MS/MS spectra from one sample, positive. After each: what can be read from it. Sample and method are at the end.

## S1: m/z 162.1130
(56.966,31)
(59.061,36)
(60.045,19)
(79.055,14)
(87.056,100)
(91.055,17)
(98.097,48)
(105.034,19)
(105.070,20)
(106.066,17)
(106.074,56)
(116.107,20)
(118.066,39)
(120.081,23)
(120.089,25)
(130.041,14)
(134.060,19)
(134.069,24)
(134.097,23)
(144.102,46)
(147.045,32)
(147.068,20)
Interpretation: Ion formula probably C7H16NO3+. Observed at 3.1 min.

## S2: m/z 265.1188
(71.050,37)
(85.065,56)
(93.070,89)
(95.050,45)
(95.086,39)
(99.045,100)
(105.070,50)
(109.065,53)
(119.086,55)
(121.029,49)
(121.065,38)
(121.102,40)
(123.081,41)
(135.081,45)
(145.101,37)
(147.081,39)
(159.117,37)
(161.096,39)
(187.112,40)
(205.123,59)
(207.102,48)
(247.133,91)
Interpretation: Likely Phenylacetylglutamine, NC(=O)CCC(NC(=O)Cc1ccccc1)C(=O)O (C13H16N2O4, [M+H]+). A better scan would help confirm this. Observed at 3.1 min.
Peak assignments: 71.050: C4H7O+; 85.065: C5H9O+; 93.070: C7H9+ from *Cc1ccccc1; 95.050: C6H7O+; 95.086: C7H11+; 99.045: C5H7O2+; 105.070: C8H9+; 109.065: C7H9O+; 119.086: C9H11+; 121.029: C7H5O2+; 121.065: C8H9O+ from *C(=O)Cc1ccccc1; 121.102: C9H13+; 123.081: C8H11O+; 135.081: C9H11O+; 145.101: C11H13+; 147.081: C10H11O+; 159.117: C12H15+; 161.096: C11H13O+; 207.102: C12H15O3+ (loss of CH2N2O)
Structure candidates for C13H16N2O4 [M+H]+, most likely first: Phenylacetylglutamine, NC(=O)CCC(NC(=O)Cc1ccccc1)C(=O)O: 0.75; not listed: 0.25

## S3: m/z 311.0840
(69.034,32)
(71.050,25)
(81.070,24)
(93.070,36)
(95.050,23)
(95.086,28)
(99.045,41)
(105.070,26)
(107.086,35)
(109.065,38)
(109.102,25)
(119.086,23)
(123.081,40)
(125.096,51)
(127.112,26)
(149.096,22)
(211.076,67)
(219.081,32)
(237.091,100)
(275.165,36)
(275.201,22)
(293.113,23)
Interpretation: By mass alone: 119.086 C9H11+, 109.102 C8H13+, 107.086 C8H11+, 105.070 C8H9+, 95.086 C7H11+, 93.070 C7H9+, 81.070 C6H9+, 71.050 C4H7O+, 69.034 C4H5O+. Ranked ion formulas (unconfirmed): C18H16O3P+ (91% of fragment height); C19H16ClO2+ (91% of fragment height). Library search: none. Observed at 3.1 min.

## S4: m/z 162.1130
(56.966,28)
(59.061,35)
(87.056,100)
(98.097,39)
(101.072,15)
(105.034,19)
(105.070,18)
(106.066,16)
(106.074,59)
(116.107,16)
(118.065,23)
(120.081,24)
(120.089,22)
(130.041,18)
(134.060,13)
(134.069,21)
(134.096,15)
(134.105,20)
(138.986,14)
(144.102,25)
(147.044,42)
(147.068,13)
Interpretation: Ion formula probably C7H16NO3+. Some main peaks are unassigned, so the spectrum may be mixed. Observed at 3.1 min.

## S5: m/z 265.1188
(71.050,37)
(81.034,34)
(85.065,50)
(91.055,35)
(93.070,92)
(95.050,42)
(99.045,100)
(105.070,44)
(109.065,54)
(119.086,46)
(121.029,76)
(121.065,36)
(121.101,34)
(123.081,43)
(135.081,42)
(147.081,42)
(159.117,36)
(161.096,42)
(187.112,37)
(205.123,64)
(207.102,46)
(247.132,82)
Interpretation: Likely Phenylacetylglutamine, NC(=O)CCC(NC(=O)Cc1ccccc1)C(=O)O (C13H16N2O4, [M+H]+). A better scan would help confirm this. Observed at 3.1 min.
Peak assignments: 71.050: C4H7O+; 81.034: C5H5O+; 85.065: C5H9O+; 91.055: C7H7+ benzyl/tropylium; 93.070: C7H9+ from *Cc1ccccc1; 95.050: C6H7O+; 99.045: C5H7O2+; 105.070: C8H9+; 109.065: C7H9O+; 119.086: C9H11+; 121.029: C7H5O2+; 121.065: C8H9O+ from *C(=O)Cc1ccccc1; 121.101: C9H13+; 123.081: C8H11O+; 135.081: C9H11O+; 147.081: C10H11O+; 159.117: C12H15+; 161.096: C11H13O+; 207.102: C12H15O3+ (loss of CH2N2O)
Structure candidates for C13H16N2O4 [M+H]+, most likely first: Phenylacetylglutamine, NC(=O)CCC(NC(=O)Cc1ccccc1)C(=O)O: 0.75; (2-phenylacetyl) (2S)-2,5-diamino-5-oxopentanoate, NC(=O)CCC(N)C(=O)OC(=O)Cc1ccccc1: 0.03; not listed: 0.22

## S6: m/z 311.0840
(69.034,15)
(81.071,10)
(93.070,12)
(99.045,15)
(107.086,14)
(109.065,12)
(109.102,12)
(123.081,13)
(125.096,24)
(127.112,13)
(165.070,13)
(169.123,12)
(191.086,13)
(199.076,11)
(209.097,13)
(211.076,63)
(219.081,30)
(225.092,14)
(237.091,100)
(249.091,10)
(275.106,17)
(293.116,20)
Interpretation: Ranked ion formulas (unconfirmed): C18H16O3P+ (86% of fragment height); C19H16ClO2+ (91% of fragment height). Top candidate: [M+H]+ of C18H15O3P. If C18H16O3P+: main product ions: 191.086 C15H11+, 165.070 C13H9+, 107.086 C8H11+, 93.070 C7H9+, 81.071 C6H9+. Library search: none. Observed at 3.1 min.

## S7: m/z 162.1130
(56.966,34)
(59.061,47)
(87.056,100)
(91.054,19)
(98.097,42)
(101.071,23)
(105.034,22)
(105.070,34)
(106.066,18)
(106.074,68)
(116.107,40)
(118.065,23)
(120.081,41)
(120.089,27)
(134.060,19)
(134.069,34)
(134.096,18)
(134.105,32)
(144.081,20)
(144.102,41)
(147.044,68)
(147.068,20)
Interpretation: Ion formula probably C7H16NO3+. Observed at 3.1 min.

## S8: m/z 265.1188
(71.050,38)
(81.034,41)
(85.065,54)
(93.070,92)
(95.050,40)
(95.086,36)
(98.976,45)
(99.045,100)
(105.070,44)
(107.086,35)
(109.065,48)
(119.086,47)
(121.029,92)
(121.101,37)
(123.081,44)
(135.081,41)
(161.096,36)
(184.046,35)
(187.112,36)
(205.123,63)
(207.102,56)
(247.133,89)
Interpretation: C13H16N2O4, seen as [M+H]+; assigned to Phenylacetylglutamine, NC(=O)CCC(NC(=O)Cc1ccccc1)C(=O)O. Likely class: Carboxylic acids and derivatives. A better scan would help confirm this. Observed at 3.1 min.
Peak assignments: 71.050: C4H7O+; 81.034: C5H5O+; 85.065: C5H9O+; 93.070: C7H9+ from *Cc1ccccc1; 95.050: C6H7O+; 95.086: C7H11+; 99.045: C5H7O2+; 105.070: C8H9+; 107.086: C8H11+; 109.065: C7H9O+; 119.086: C9H11+; 121.029: C7H5O2+; 121.101: C9H13+; 123.081: C8H11O+; 135.081: C9H11O+; 161.096: C11H13O+; 207.102: C12H15O3+ (loss of CH2N2O)
Structure candidates for C13H16N2O4 [M+H]+, most likely first: Phenylacetylglutamine, NC(=O)CCC(NC(=O)Cc1ccccc1)C(=O)O: 0.93; not listed: 0.07

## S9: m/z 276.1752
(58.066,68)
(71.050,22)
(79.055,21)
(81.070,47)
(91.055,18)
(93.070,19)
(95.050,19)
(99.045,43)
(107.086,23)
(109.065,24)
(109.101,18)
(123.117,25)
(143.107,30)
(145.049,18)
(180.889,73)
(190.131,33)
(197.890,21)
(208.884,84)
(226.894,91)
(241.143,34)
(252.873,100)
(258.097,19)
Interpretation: By mass alone: 123.117 C9H15+, 109.101 C8H13+, 93.070 C7H9+, 91.055 C7H7+, 81.070 C6H9+, 79.055 C6H7+, 71.050 C4H7O+, 58.066 C3H8N+. Commonly read as 91.055 (benzyl or tropylium), though other structures fit. Formula: undetermined. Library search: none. Observed at 3.1 min.

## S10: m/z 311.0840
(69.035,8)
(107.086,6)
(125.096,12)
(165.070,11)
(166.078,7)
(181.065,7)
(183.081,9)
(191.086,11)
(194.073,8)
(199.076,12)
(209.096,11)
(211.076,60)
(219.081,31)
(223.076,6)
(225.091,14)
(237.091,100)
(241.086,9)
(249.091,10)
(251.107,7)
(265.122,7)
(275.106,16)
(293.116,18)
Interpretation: Neutral losses: HCl to 275.106. By mass alone: 107.086 C8H11+. Ranked ion formulas (unconfirmed): C18H16O3P+ (82% of fragment height); C19H16ClO2+ (84% of fragment height). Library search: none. Observed at 3.2 min.

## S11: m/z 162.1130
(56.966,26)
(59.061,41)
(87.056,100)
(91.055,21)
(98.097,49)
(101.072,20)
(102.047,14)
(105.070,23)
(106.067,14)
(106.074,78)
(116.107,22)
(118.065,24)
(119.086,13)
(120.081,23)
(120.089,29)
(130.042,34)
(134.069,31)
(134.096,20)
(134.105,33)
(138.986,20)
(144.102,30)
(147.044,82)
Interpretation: Composition C7H16NO3+; not identified further. Some main peaks are unassigned, so the spectrum may be mixed. Observed at 3.2 min.

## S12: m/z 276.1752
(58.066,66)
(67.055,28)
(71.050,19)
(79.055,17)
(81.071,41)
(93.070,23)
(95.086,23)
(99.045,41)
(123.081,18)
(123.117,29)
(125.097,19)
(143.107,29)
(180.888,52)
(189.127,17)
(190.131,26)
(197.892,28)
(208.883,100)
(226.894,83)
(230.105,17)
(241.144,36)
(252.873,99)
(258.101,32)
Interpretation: By mass alone: 123.117 C9H15+, 95.086 C7H11+, 93.070 C7H9+, 81.071 C6H9+, 79.055 C6H7+, 71.050 C4H7O+, 67.055 C5H7+, 58.066 C3H8N+. Formula: undetermined. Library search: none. Observed at 3.2 min.

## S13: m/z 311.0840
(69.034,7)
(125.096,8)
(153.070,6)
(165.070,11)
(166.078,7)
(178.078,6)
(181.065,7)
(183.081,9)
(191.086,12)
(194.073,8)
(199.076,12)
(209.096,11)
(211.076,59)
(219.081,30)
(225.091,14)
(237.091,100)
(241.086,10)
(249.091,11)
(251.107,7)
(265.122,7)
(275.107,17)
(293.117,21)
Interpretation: Neutral losses: HCl to 275.107. By mass alone: 69.034 C4H5O+. Ranked ion formulas (unconfirmed): C18H16O3P+ (85% of fragment height); C19H16ClO2+ (87% of fragment height). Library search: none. Observed at 3.2 min.

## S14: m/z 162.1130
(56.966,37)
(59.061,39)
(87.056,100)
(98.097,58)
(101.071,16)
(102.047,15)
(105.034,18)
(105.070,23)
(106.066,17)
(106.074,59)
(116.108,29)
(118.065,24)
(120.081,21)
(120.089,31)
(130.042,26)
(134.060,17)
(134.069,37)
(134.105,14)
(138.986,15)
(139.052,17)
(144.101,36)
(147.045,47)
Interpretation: Ion formula probably C7H16NO3+. Observed at 3.2 min.

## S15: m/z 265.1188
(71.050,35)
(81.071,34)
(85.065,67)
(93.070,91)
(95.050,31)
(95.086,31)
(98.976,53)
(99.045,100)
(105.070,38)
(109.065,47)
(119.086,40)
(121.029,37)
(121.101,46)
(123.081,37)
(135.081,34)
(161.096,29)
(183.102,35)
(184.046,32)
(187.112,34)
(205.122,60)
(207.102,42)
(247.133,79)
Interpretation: C13H16N2O4, seen as [M+H]+; assigned to Phenylacetylglutamine, NC(=O)CCC(NC(=O)Cc1ccccc1)C(=O)O. A better scan would help confirm this. Observed at 3.2 min.
Peak assignments: 71.050: C4H7O+; 81.071: C6H9+; 85.065: C5H9O+; 93.070: C7H9+ from *Cc1ccccc1; 95.050: C6H7O+; 95.086: C7H11+; 99.045: C5H7O2+; 105.070: C8H9+; 109.065: C7H9O+; 119.086: C9H11+; 121.029: C7H5O2+; 121.101: C9H13+; 123.081: C8H11O+; 135.081: C9H11O+; 161.096: C11H13O+; 183.102: C10H15O3+ (loss of C3H2N2O); 207.102: C12H15O3+ (loss of CH2N2O)
Structure candidates for C13H16N2O4 [M+H]+, most likely first: Phenylacetylglutamine, NC(=O)CCC(NC(=O)Cc1ccccc1)C(=O)O: 0.93; not listed: 0.07

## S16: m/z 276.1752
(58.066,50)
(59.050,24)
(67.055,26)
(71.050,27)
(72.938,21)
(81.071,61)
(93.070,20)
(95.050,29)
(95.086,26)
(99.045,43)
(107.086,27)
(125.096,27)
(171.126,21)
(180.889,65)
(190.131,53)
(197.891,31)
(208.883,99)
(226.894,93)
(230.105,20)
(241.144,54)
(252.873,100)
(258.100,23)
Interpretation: By mass alone: 99.045 C5H7O2+, 95.086 C7H11+, 93.070 C7H9+, 81.071 C6H9+, 71.050 C4H7O+, 67.055 C5H7+, 59.050 C3H7O+, 58.066 C3H8N+. Formula: undetermined. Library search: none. Observed at 3.2 min.

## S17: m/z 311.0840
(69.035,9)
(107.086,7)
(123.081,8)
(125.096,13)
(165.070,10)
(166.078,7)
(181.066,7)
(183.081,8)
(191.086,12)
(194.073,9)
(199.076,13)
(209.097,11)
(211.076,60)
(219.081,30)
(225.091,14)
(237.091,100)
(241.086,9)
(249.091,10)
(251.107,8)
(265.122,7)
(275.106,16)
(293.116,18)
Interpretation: Neutral losses: HCl to 275.106. By mass alone: 107.086 C8H11+. Ranked ion formulas (unconfirmed): C19H16ClO2+ (87% of fragment height); C18H16O3P+ (86% of fragment height). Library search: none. Observed at 3.2 min.

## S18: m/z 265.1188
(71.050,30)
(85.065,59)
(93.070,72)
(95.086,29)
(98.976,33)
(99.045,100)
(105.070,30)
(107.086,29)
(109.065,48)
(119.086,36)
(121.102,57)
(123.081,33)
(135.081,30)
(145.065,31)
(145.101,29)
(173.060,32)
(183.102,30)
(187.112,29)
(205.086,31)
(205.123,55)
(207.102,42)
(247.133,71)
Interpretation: C13H16N2O4, seen as [M+H]+; assigned to Phenylacetylglutamine, NC(=O)CCC(NC(=O)Cc1ccccc1)C(=O)O. Likely class: Carboxylic acids and derivatives. A better scan would help confirm this. Observed at 3.2 min.
Peak assignments: 71.050: C4H7O+; 85.065: C5H9O+; 93.070: C7H9+ from *Cc1ccccc1; 95.086: C7H11+; 99.045: C5H7O2+; 105.070: C8H9+; 107.086: C8H11+; 109.065: C7H9O+; 119.086: C9H11+; 121.102: C9H13+; 123.081: C8H11O+; 135.081: C9H11O+; 145.065: C10H9O+; 145.101: C11H13+; 173.060: C11H9O2+ (loss of C2H8N2O2); 183.102: C10H15O3+ (loss of C3H2N2O); 205.086: C12H13O3+ (loss of CH4N2O); 207.102: C12H15O3+ (loss of CH2N2O)
Structure candidates for C13H16N2O4 [M+H]+, most likely first: Phenylacetylglutamine, NC(=O)CCC(NC(=O)Cc1ccccc1)C(=O)O: 0.93; not listed: 0.07

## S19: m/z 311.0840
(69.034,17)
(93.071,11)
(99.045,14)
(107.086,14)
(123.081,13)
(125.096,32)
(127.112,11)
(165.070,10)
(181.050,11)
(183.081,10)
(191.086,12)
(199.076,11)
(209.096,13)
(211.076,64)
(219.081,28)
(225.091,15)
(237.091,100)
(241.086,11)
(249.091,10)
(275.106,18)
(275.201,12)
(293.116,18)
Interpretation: Neutral losses: HCl to 275.106. By mass alone: 107.086 C8H11+, 93.071 C7H9+, 69.034 C4H5O+. Ranked ion formulas (unconfirmed): C18H16O3P+ (82% of fragment height); C19H16ClO2+ (84% of fragment height). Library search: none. Observed at 3.2 min.

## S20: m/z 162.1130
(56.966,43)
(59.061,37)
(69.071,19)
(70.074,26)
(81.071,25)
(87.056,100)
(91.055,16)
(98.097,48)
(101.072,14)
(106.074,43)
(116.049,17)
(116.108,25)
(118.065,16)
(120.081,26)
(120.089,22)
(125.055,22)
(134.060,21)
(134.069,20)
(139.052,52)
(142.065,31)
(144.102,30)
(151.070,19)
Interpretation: Ion formula probably C7H16NO3+. Some main peaks are unassigned, so the spectrum may be mixed. Observed at 3.2 min.

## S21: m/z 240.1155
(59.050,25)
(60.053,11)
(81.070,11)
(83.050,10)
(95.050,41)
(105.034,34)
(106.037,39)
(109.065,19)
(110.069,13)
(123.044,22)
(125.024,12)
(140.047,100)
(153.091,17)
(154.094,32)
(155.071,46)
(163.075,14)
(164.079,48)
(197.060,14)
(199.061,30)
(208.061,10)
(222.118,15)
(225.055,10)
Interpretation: By mass alone: 109.065 C7H9O+, 83.050 C5H7O+, 81.070 C6H9+, 59.050 C3H7O+. Formula: undetermined. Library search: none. Observed at 3.2 min.

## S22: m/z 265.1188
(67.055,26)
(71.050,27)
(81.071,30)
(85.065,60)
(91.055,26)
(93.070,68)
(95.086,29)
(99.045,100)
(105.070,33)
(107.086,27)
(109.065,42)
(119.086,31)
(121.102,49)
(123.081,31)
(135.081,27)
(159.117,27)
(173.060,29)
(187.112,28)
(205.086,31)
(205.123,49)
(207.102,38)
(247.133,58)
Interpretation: C13H16N2O4, seen as [M+H]+; assigned to Phenylacetylglutamine, NC(=O)CCC(NC(=O)Cc1ccccc1)C(=O)O. Likely class: Carboxylic acids and derivatives. A better scan would help confirm this. Observed at 3.2 min.
Peak assignments: 67.055: C5H7+; 71.050: C4H7O+; 81.071: C6H9+; 85.065: C5H9O+; 91.055: C7H7+ benzyl/tropylium; 93.070: C7H9+ from *Cc1ccccc1; 95.086: C7H11+; 99.045: C5H7O2+; 105.070: C8H9+; 107.086: C8H11+; 109.065: C7H9O+; 119.086: C9H11+; 121.102: C9H13+; 123.081: C8H11O+; 135.081: C9H11O+; 159.117: C12H15+; 173.060: C11H9O2+ (loss of C2H8N2O2); 205.086: C12H13O3+ (loss of CH4N2O); 207.102: C12H15O3+ (loss of CH2N2O)
Structure candidates for C13H16N2O4 [M+H]+, most likely first: Phenylacetylglutamine, NC(=O)CCC(NC(=O)Cc1ccccc1)C(=O)O: 0.93; not listed: 0.07

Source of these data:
Source given for the study: chemicals
Instrument: Q Exactive Plus
Dose: 0.1 uM
Setting: Bench surface
Material: carnitine
Time: 10080 min
Title: Swabbing Project Massive Documents data
Tags: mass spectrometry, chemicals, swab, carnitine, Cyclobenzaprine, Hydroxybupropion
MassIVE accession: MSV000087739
